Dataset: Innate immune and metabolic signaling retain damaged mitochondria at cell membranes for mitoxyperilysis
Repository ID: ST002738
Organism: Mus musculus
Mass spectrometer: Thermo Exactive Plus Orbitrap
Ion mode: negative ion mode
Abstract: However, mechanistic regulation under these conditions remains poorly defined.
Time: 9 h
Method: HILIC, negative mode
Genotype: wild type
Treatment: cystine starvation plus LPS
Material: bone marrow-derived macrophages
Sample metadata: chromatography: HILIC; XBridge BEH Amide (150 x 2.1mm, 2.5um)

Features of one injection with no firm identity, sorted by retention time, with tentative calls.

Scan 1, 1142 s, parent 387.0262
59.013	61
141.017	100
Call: Likely salt cluster ion: C10H15O10Na4-. (p = 0.95)

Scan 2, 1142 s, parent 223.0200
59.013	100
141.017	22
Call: Likely salt cluster ion: C6H9O6Na2-. (p = 0.97)

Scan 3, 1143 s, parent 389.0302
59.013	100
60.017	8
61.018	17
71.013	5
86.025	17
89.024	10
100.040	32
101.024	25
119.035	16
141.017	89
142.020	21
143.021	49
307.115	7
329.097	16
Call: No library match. Formula: undetermined. Fragments with one fitting formula: 101.024 C4H5O3-, 100.040 C4H6NO2-, 59.013 C2H3O2-.
